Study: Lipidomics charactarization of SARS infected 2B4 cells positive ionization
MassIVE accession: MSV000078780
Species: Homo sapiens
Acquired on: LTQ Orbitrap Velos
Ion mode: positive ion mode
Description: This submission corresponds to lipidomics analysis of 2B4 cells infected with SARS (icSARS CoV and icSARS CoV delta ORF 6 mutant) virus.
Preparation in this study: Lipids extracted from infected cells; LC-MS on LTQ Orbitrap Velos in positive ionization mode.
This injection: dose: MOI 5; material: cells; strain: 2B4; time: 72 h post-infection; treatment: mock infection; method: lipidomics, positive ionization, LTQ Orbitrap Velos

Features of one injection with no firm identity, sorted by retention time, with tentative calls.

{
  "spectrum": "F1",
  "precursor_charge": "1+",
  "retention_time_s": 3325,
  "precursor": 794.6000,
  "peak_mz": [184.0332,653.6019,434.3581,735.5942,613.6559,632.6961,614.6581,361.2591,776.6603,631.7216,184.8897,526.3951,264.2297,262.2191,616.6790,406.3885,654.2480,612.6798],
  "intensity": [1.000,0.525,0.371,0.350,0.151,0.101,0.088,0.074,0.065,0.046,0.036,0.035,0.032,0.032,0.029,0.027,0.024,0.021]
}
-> Ion formula probably C46H85NO7P+.

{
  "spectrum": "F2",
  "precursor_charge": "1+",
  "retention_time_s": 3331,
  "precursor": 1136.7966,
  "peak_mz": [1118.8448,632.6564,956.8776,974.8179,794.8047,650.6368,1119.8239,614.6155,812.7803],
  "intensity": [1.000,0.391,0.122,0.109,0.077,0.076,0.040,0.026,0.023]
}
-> Ion formula probably C60H114NO18+. A better scan would help confirm this. Much of the strong signal is not assigned to this ion.

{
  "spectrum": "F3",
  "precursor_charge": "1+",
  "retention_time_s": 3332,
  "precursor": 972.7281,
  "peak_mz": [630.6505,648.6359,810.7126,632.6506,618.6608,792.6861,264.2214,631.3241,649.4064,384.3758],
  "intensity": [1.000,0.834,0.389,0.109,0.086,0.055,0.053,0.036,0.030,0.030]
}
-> Likely formula C54H101NO13 ([M+H]+, ion C54H102NO13+). A better scan would help confirm this.
Annotated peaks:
  630.6505 C43H84NO+
  810.7126 C49H96NO7+
